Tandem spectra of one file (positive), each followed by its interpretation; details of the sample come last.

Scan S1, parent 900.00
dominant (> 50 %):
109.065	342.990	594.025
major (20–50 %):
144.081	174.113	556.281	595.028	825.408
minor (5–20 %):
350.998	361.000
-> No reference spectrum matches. No confident formula. By mass alone: 174.113 C8H16NO3+, 144.081 C10H10N+, 109.065 C7H9O+. Elutes at 8.5 min.

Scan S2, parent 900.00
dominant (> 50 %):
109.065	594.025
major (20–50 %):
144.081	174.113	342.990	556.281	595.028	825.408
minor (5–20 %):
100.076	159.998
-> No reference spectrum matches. No confident formula. By mass alone: 174.113 C8H16NO3+, 144.081 C10H10N+, 109.065 C7H9O+, 100.076 C5H10NO+. Elutes at 8.6 min.

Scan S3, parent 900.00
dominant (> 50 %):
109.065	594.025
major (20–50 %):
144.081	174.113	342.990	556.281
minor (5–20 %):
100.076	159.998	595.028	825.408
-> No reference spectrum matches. No confident formula. By mass alone: 174.113 C8H16NO3+, 144.081 C10H10N+, 109.065 C7H9O+, 100.076 C5H10NO+. Elutes at 8.6 min.

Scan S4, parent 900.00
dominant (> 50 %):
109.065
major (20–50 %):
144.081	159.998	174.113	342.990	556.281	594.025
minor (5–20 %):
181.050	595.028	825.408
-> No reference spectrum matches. No confident formula. By mass alone: 174.113 C8H16NO3+, 144.081 C10H10N+, 109.065 C7H9O+. Elutes at 8.6 min.

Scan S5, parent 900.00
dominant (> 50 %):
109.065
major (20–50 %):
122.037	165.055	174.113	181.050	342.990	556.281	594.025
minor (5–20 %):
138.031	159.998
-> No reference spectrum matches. No confident formula. By mass alone: 174.113 C8H16NO3+, 109.065 C7H9O+. Elutes at 8.6 min.

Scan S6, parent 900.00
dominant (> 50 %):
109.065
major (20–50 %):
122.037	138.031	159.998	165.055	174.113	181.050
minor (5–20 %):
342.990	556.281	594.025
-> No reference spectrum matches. No confident formula. By mass alone: 174.113 C8H16NO3+, 109.065 C7H9O+. Elutes at 8.6 min.

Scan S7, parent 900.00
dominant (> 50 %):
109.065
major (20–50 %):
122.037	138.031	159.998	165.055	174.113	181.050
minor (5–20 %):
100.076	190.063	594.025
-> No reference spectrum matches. No confident formula. By mass alone: 174.113 C8H16NO3+, 109.065 C7H9O+, 100.076 C5H10NO+. Elutes at 8.6 min.

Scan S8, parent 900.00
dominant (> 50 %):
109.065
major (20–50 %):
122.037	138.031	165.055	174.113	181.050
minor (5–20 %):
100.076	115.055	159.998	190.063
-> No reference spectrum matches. No confident formula. By mass alone: 174.113 C8H16NO3+, 115.055 C9H7+, 109.065 C7H9O+, 100.076 C5H10NO+. Elutes at 8.6 min.

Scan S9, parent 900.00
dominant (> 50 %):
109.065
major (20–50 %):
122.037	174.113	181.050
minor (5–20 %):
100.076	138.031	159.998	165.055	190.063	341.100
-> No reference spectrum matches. No confident formula. By mass alone: 174.113 C8H16NO3+, 109.065 C7H9O+, 100.076 C5H10NO+. Elutes at 8.6 min.

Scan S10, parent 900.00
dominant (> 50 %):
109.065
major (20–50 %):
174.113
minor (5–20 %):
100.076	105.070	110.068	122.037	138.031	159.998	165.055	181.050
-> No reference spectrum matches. No confident formula. By mass alone: 174.113 C8H16NO3+, 109.065 C7H9O+, 105.070 C8H9+, 100.076 C5H10NO+. Elutes at 8.6 min.

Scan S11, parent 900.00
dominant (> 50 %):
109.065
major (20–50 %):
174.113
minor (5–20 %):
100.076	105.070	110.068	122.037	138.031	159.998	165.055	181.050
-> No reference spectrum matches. No confident formula. By mass alone: 174.113 C8H16NO3+, 109.065 C7H9O+, 105.070 C8H9+, 100.076 C5H10NO+. Elutes at 8.6 min.

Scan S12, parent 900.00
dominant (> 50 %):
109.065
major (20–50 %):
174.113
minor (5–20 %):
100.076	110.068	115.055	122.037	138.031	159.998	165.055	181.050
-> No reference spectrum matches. No confident formula. By mass alone: 174.113 C8H16NO3+, 115.055 C9H7+, 109.065 C7H9O+, 100.076 C5H10NO+. Elutes at 8.6 min.

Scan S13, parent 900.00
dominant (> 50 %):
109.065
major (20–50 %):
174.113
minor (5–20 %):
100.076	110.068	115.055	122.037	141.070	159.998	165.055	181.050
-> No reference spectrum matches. No confident formula. By mass alone: 174.113 C8H16NO3+, 141.070 C11H9+, 115.055 C9H7+, 109.065 C7H9O+, 100.076 C5H10NO+. Elutes at 8.7 min.

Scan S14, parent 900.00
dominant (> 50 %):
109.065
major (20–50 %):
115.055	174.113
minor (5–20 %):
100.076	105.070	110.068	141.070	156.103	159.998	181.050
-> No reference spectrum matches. No confident formula. By mass alone: 174.113 C8H16NO3+, 156.103 C8H14NO2+, 141.070 C11H9+, 115.055 C9H7+, 109.065 C7H9O+, 105.070 C8H9+, 100.076 C5H10NO+. Elutes at 8.7 min.

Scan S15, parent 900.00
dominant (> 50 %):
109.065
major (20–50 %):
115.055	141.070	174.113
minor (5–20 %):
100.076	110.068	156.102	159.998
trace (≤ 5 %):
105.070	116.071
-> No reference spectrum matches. No confident formula. By mass alone: 174.113 C8H16NO3+, 156.102 C8H14NO2+, 141.070 C11H9+, 115.055 C9H7+, 109.065 C7H9O+, 100.076 C5H10NO+. Elutes at 8.7 min.

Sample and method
Mass spectrometer: Q Exactive HF
Preparation in this study: Mixture of known natural product standards analysed on a Q Exactive HF with DDA MS/MS or all-ion fragmentation.
Sample metadata: method: all ion fragmentation (AIF), Q Exactive HF; run type: standard; material: mixture of known natural products
Data set: DDA MS/MS and AIF of a mixture of known Natural Products.
